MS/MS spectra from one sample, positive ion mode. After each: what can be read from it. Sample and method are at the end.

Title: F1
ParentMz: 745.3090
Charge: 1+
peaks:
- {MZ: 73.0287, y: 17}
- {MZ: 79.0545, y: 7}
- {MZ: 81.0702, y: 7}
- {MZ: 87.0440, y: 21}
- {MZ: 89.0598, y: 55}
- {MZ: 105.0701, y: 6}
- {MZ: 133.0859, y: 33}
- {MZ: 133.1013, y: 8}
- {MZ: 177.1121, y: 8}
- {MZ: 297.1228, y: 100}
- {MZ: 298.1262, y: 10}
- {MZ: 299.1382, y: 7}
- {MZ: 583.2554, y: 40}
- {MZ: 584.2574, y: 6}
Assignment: Ion formula probably C39H45N4O11+. Estimated probability 0.56. tR 280 s.
Peak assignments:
  73.0287 = C3H5O2+
  79.0545 = C6H7+
  81.0702 = C6H9+
  87.0440 = C4H7O2+
  105.0701 = C8H9+
  297.1228 = C17H17N2O3+
  299.1382 = C17H19N2O3+
  583.2554 = C33H35N4O6+

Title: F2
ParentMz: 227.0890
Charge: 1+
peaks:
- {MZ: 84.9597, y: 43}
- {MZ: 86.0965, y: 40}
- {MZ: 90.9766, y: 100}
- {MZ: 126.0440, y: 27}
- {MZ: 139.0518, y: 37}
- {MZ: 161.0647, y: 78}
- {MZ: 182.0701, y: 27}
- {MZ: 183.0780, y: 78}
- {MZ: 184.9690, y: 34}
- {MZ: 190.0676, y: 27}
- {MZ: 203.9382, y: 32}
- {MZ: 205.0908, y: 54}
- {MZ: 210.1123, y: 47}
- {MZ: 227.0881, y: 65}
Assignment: No confident formula. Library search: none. tR 151 s.

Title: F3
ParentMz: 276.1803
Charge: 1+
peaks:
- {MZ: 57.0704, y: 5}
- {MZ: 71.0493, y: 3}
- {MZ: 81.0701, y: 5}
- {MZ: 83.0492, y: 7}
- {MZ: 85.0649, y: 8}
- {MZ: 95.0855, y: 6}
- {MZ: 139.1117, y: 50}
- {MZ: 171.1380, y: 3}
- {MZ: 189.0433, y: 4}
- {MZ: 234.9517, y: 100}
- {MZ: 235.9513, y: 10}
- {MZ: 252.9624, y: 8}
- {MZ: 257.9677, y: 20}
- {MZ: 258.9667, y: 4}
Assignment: Ion formula probably C13H26NO5+. This ion alone may not settle the call. Much of the strong signal is not assigned to this ion. tR 281 s.

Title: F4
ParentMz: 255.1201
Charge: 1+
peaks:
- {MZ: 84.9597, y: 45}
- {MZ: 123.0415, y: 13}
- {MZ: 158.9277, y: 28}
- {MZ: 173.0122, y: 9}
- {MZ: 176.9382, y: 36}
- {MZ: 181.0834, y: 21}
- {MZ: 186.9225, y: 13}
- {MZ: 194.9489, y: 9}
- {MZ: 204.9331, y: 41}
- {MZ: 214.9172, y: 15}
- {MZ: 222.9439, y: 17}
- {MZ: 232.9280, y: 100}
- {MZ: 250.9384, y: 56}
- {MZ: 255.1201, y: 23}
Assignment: Likely inorganic or metal-containing ion. Estimated probability 0.80. tR 141 s.

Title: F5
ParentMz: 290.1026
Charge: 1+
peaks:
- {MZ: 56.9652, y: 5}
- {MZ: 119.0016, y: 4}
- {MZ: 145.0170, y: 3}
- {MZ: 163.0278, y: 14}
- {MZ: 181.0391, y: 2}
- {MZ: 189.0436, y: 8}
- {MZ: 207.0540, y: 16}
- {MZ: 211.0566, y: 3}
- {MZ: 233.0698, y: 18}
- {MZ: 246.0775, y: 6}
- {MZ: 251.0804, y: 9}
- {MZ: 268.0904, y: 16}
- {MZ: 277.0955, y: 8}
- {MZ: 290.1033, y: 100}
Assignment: No confident formula. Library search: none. tR 172 s.

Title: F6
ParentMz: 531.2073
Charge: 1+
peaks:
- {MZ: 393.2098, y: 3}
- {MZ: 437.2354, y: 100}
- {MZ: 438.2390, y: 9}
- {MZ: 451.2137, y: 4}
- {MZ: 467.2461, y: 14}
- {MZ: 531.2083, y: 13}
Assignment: Ranked ion formulas (unconfirmed): C27H36N2O5PS+ (score 0.20, explains 100%). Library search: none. tR 140 s.

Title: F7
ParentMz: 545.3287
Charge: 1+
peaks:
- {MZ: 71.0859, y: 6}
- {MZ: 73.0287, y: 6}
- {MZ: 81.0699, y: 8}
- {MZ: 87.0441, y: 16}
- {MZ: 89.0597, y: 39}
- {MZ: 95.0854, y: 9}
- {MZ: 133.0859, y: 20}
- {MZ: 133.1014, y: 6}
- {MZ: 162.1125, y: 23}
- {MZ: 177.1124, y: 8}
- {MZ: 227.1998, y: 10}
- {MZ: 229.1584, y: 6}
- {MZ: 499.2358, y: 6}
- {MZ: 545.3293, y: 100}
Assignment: C26H50NaO10+; most likely C26H50O10 as [M+Na]+. No structure assigned. This ion alone may not settle the call. Estimated probability 0.74. tR 337 s.
Peak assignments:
  71.0859 = C5H11+
  73.0287 = C3H5O2+
  81.0699 = C6H9+
  87.0441 = C4H7O2+
  89.0597 = C4H9O2+
  95.0854 = C7H11+
  227.1998 = C14H27O2+
  229.1584 = C16H21O+
  545.3293 = C26H50NaO10+ precursor

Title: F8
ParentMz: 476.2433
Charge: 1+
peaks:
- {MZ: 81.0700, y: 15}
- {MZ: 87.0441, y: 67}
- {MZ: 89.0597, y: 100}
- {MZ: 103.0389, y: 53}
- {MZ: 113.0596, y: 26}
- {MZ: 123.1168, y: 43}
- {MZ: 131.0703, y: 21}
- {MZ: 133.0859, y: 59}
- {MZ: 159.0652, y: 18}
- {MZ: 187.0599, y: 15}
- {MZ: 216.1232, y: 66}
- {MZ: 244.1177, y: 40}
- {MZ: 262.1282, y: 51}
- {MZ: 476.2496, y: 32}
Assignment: By mass alone: 159.0652 C7H11O4+, 131.0703 C6H11O3+, 123.1168 C9H15+, 113.0596 C6H9O2+, 103.0389 C4H7O3+, 89.0597 C4H9O2+, 87.0441 C4H7O2+, 81.0700 C6H9+. No confident formula. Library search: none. tR 160 s.

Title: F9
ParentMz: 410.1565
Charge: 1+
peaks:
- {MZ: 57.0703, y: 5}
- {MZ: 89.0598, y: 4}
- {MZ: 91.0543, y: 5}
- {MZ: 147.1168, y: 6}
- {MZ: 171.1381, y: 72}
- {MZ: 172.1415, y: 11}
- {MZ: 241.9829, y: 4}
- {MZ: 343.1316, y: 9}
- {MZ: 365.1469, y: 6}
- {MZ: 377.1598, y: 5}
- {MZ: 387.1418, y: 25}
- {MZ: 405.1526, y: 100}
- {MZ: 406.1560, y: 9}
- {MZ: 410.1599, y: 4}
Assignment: By mass alone: 171.1381 C10H19O2+, 147.1168 C11H15+, 91.0543 C7H7+. No confident formula. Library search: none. tR 316 s.

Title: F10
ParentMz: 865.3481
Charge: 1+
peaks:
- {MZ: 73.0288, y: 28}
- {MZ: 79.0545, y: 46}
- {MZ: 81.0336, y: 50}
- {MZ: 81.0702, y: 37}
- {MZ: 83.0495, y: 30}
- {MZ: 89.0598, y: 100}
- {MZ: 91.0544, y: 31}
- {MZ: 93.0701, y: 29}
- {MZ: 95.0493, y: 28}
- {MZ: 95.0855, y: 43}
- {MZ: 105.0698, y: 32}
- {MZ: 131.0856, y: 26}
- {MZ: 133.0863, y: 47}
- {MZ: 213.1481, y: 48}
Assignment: C40H58NaO19+; most likely C40H58O19 as [M+Na]+. No structure assigned. This ion alone may not settle the call. Estimated probability 0.74. tR 288 s.
Peak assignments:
  73.0288 = C3H5O2+
  79.0545 = C6H7+
  81.0336 = C5H5O+
  81.0702 = C6H9+
  83.0495 = C5H7O+
  89.0598 = C4H9O2+
  91.0544 = C7H7+
  93.0701 = C7H9+
  95.0493 = C6H7O+
  95.0855 = C7H11+
  105.0698 = C8H9+
  131.0856 = C10H11+
  213.1481 = C12H21O3+

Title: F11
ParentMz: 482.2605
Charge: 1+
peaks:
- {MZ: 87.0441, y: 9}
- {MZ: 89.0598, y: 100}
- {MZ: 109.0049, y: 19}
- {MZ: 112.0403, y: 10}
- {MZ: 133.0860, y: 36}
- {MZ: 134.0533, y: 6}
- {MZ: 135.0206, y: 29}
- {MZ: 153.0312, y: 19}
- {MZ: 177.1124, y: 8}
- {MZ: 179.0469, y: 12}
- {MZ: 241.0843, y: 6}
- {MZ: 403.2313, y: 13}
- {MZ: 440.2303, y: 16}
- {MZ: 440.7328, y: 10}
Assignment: By mass alone: 89.0598 C4H9O2+, 87.0441 C4H7O2+. No confident formula. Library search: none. tR 187 s.

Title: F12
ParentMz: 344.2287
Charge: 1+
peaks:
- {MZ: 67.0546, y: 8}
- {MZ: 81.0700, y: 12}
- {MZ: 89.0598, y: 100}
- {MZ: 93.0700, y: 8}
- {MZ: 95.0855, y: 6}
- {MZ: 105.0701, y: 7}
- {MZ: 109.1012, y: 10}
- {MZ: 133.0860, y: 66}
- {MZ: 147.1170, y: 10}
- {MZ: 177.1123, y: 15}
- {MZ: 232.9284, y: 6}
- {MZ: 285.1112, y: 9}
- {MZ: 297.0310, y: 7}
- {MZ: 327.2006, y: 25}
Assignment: Likely heptaethylene glycol, OCCOCCOCCOCCOCCOCCOCCO (C14H30O8, [M+NH4]+). Estimated probability 0.86. tR 274 s.
Structure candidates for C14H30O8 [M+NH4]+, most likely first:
  86% heptaethylene glycol, OCCOCCOCCOCCOCCOCCOCCO
  14% not listed
Peak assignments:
  67.0546 = C5H7+
  81.0700 = C6H9+
  89.0598 = C4H9O2+
  93.0700 = C7H9+
  95.0855 = C7H11+
  105.0701 = C8H9+
  109.1012 = C8H13+
  147.1170 = C11H15+
  327.2006 = C14H31O8+

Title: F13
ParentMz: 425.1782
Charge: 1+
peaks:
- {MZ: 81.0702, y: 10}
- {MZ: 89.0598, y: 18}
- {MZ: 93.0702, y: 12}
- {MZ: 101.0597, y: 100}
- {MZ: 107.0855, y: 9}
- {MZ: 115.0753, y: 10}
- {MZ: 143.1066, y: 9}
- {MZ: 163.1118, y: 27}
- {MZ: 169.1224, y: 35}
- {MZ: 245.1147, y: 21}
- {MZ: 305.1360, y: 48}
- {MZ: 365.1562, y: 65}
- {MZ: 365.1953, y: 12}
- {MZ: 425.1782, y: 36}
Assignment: Ion formula probably C19H30NaO9+. Estimated probability 0.62. tR 285 s.
Peak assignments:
  81.0702 = C6H9+
  89.0598 = C4H9O2+
  93.0702 = C7H9+
  101.0597 = C5H9O2+
  107.0855 = C8H11+
  115.0753 = C6H11O2+
  143.1066 = C8H15O2+
  163.1118 = C11H15O+
  169.1224 = C10H17O2+
  245.1147 = C13H18NaO3+
  305.1360 = C15H22NaO5+
  365.1562 = C17H26NaO7+
  425.1782 = C19H30NaO9+ precursor

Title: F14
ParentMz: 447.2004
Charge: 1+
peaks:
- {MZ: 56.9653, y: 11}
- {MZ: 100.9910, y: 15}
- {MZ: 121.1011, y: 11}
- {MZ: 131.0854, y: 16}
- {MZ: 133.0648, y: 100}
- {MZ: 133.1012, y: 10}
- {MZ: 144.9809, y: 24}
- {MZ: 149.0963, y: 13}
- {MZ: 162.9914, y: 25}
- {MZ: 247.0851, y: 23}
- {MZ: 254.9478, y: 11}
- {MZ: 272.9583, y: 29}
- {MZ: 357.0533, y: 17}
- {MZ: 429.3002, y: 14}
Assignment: Ion formula probably C24H31O8+. Much of the strong signal is not assigned to this ion. tR 289 s.

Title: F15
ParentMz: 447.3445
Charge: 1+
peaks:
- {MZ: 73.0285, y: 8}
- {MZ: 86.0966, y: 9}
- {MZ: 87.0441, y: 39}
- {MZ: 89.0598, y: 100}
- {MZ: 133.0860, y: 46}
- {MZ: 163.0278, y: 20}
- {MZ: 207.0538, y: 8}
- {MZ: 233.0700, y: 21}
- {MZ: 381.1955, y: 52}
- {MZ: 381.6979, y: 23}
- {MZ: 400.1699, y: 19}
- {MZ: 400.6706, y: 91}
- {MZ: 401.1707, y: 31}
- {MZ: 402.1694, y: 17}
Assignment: By mass alone: 89.0598 C4H9O2+, 87.0441 C4H7O2+, 86.0966 C5H12N+, 73.0285 C3H5O2+. No confident formula. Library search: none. tR 196 s.

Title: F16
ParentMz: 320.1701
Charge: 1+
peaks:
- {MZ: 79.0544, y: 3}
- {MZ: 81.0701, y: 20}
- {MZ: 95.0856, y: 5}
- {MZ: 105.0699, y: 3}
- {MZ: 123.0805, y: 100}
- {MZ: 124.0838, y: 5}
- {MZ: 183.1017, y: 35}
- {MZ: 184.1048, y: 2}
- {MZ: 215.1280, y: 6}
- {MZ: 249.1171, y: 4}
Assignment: C14H26NO7+; most likely C14H22O7 as [M+NH4]+. No structure assigned. Estimated probability 0.76. tR 217 s.
Peak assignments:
  81.0701 = C6H9+
  95.0856 = C7H11+
  123.0805 = C8H11O+
  183.1017 = C10H15O3+
  215.1280 = C11H19O4+

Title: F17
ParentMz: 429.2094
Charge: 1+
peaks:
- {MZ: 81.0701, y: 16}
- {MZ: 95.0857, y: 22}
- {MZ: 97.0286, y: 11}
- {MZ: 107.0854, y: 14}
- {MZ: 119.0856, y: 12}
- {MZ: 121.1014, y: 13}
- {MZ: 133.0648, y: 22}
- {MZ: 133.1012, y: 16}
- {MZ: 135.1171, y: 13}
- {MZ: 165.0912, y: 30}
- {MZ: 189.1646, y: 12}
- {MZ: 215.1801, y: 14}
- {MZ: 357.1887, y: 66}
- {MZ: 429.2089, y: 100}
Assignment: By mass alone: 165.0912 C10H13O2+, 135.1171 C10H15+, 121.1014 C9H13+, 119.0856 C9H11+, 107.0854 C8H11+, 97.0286 C5H5O2+, 95.0857 C7H11+, 81.0701 C6H9+. Ranked ion formulas (unconfirmed): C25H33O4S+ (score 0.31, explains 96%); C19H34NaO9+ (score 0.18, explains 96%). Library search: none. tR 347 s.

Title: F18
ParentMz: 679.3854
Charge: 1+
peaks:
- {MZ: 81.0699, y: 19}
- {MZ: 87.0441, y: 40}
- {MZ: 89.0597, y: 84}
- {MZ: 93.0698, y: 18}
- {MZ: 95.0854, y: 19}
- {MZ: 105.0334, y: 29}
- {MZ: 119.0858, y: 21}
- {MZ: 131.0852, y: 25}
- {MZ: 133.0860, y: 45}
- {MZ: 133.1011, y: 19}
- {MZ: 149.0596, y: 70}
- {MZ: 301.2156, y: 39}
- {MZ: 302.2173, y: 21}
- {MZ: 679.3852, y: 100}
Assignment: By mass alone: 131.0852 C10H11+, 119.0858 C9H11+, 95.0854 C7H11+, 93.0698 C7H9+, 89.0597 C4H9O2+, 87.0441 C4H7O2+, 81.0699 C6H9+. Ranked ion formulas (unconfirmed): C40H55O9+ (score 0.34, explains 96%). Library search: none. tR 342 s.

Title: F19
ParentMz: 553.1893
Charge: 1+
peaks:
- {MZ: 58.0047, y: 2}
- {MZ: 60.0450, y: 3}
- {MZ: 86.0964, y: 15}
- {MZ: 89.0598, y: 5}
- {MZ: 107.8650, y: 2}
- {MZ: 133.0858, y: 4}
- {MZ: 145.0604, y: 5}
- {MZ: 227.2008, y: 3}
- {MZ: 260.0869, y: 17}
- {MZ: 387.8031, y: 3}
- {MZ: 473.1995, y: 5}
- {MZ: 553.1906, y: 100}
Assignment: By mass alone: 145.0604 C5H9N2O3+, 89.0598 C4H9O2+, 86.0964 C5H12N+, 60.0450 C2H6NO+. No confident formula. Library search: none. tR 141 s.

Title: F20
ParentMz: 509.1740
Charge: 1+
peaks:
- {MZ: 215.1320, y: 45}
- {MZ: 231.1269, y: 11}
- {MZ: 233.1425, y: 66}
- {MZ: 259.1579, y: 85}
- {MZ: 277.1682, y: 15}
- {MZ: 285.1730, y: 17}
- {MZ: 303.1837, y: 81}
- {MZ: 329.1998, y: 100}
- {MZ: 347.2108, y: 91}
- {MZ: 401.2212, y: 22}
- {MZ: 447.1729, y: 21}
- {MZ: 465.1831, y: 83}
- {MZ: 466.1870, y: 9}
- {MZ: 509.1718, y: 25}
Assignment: Neutral losses: CO2 to 465.1831. No confident formula. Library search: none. tR 311 s.

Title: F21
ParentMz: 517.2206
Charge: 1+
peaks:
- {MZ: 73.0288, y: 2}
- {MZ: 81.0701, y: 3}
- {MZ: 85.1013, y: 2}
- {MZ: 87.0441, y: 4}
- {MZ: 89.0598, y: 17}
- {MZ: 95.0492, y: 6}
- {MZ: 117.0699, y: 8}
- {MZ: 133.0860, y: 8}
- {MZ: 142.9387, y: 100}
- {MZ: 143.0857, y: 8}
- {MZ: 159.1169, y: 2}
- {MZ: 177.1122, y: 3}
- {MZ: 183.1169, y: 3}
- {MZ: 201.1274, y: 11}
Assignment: By mass alone: 143.0857 C11H11+, 117.0699 C9H9+, 95.0492 C6H7O+, 89.0598 C4H9O2+. No confident formula. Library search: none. tR 283 s.

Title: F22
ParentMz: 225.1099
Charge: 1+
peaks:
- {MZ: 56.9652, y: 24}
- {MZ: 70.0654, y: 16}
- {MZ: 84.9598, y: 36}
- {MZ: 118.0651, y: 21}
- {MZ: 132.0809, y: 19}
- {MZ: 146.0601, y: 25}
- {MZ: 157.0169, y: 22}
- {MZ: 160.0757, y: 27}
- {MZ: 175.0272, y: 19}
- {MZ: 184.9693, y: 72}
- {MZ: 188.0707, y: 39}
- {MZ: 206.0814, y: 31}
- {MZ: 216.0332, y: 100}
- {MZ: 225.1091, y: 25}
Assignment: By mass alone: 132.0809 C9H10N+, 118.0651 C8H8N+, 70.0654 C4H8N+. No confident formula. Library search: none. tR 163 s.

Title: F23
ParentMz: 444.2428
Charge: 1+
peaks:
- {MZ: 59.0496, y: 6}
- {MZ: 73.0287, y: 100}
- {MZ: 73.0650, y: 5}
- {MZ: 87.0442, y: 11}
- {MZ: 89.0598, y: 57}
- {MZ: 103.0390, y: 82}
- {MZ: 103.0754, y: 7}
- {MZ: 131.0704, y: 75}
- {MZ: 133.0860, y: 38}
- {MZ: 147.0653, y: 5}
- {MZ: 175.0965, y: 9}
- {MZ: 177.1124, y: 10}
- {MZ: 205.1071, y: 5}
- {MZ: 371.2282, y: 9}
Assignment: Ion formula probably C18H38NO11+. Estimated probability 0.54. tR 191 s.
Peak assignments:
  59.0496 = C3H7O+
  73.0287 = C3H5O2+
  73.0650 = C4H9O+
  87.0442 = C4H7O2+
  89.0598 = C4H9O2+
  103.0390 = C4H7O3+
  103.0754 = C5H11O2+
  131.0704 = C6H11O3+
  147.0653 = C6H11O4+
  175.0965 = C8H15O4+
  205.1071 = C9H17O5+
  371.2282 = C16H35O9+

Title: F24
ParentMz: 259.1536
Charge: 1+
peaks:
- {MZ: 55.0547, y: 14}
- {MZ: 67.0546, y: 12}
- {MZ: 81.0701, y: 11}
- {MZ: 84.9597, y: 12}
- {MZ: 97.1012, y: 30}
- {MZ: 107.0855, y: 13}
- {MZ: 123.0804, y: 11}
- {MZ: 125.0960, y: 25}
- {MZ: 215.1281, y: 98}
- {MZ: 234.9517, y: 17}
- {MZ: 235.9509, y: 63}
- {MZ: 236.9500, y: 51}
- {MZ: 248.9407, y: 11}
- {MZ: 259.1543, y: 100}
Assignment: C13H23O5+; most likely C13H22O5 as [M+H]+. No structure assigned. Estimated probability 0.73. tR 212 s.
Structure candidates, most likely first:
  37% 1,4,7-trioxacyclohexadecane-8,16-dione, O=C1CCCCCCCC(=O)OCCOCCO1 as [M+H]+
  6% bis(2-hydroxyethyl) nonanedioate, O=C(CCCCCCCC(=O)OCCO)OCCO as [M+H-H2O]+
  57% not listed
Peak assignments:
  55.0547 = C4H7+
  67.0546 = C5H7+
  81.0701 = C6H9+
  97.1012 = C7H13+
  107.0855 = C8H11+
  123.0804 = C8H11O+
  125.0960 = C8H13O+
  215.1281 = C11H19O4+
  259.1543 = C13H23O5+ precursor

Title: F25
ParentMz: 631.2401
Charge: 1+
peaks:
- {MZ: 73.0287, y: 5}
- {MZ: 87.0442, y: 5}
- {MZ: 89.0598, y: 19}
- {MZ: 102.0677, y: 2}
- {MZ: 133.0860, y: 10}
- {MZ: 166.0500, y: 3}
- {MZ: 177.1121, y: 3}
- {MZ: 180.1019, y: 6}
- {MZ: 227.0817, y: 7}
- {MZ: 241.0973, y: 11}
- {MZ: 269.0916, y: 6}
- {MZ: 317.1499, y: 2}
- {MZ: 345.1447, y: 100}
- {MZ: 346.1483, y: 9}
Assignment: By mass alone: 89.0598 C4H9O2+, 87.0442 C4H7O2+, 73.0287 C3H5O2+. No confident formula. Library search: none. tR 285 s.

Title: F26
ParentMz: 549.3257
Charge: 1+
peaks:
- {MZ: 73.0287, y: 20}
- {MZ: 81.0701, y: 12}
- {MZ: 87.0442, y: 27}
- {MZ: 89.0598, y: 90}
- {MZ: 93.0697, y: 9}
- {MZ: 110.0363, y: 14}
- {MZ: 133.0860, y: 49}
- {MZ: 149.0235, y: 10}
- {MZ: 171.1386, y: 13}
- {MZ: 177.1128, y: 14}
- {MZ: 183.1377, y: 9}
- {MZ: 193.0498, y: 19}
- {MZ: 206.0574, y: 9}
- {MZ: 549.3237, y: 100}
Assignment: By mass alone: 171.1386 C10H19O2+, 93.0697 C7H9+, 89.0598 C4H9O2+, 87.0442 C4H7O2+, 81.0701 C6H9+, 73.0287 C3H5O2+. Ranked ion formulas (unconfirmed): C27H49O11+ (score 0.45, explains 100%). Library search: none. tR 293 s.

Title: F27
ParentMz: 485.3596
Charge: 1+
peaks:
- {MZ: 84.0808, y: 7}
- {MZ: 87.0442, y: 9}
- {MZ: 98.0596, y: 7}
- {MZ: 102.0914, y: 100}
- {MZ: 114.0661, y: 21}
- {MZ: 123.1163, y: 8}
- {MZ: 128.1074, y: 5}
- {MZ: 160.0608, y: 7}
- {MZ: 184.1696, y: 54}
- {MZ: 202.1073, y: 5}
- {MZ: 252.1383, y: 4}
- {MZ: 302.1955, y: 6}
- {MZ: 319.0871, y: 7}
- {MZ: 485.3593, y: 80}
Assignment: Tentatively CC1(C)CC(OC(=O)CCC(=O)OC2CC(C)(C)N(CCO)C(C)(C)C2)CC(C)(C)N1CCO (C26H48N2O6, [M+H]+). Estimated probability 0.63. tR 141 s.
Structure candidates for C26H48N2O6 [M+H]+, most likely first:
  63% CC1(C)CC(OC(=O)CCC(=O)OC2CC(C)(C)N(CCO)C(C)(C)C2)CC(C)(C)N1CCO
  5% CCON1C(C)(C)CC(OC(=O)CCC(=O)OC2CC(C)(C)N(OCC)C(C)(C)C2)CC1(C)C
  32% not listed
Peak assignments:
  84.0808 = C5H10N+
  87.0442 = C4H7O2+
  98.0596 = C5H8NO+
  102.0914 = C5H12NO+
  123.1163 = C9H15+
  128.1074 = C7H14NO+
  160.0608 = C6H10NO4+
  184.1696 = C11H22NO+
  202.1073 = C9H16NO4+
  252.1383 = C17H18NO+
  302.1955 = C15H28NO5+
  485.3593 = C26H49N2O6+ precursor

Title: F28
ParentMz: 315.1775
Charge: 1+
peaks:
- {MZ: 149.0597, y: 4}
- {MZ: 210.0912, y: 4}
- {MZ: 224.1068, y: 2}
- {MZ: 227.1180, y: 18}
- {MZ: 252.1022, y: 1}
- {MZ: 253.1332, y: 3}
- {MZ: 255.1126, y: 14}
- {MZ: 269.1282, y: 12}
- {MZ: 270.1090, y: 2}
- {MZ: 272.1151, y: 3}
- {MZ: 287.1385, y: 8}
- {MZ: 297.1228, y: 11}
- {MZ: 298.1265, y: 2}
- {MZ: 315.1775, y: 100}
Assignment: Ion formula probably C14H28NaO6+. This ion alone may not settle the call. tR 251 s.

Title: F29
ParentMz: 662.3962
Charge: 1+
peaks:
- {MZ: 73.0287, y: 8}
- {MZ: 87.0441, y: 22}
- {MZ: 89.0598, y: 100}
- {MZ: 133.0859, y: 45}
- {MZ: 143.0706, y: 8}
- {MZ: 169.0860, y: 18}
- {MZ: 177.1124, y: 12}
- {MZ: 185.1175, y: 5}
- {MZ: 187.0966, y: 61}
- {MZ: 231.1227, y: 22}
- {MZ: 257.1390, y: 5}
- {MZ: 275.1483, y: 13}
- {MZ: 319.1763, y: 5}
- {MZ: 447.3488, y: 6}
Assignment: C29H60NO15+; most likely C29H56O15 as [M+NH4]+. No structure assigned. Estimated probability 0.89. tR 222 s.
Structure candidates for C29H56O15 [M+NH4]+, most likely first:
  6% O=C(O)CCCCCC(=O)OCCOCCOCCOCCOCCOCCOCCOCCOCCOCCOCCO (in silico)
  4% O=C(CCCCCC(=O)OCCOCCOCCOCCOCCOCCO)OCCOCCOCCOCCOCCO (in silico)
  90% not listed
Peak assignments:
  73.0287 = C3H5O2+
  87.0441 = C4H7O2+
  89.0598 = C4H9O2+
  143.0706 = C7H11O3+
  169.0860 = C9H13O3+
  185.1175 = C10H17O3+
  187.0966 = C9H15O4+
  231.1227 = C11H19O5+
  257.1390 = C13H21O5+
  275.1483 = C13H23O6+
  319.1763 = C15H27O7+

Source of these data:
Source: Homo sapiens
Instrument: Q Exactive
Study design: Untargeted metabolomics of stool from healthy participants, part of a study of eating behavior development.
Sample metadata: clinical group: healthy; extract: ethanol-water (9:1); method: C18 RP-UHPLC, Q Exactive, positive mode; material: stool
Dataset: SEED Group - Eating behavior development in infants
Keywords: Metabolomics
MassIVE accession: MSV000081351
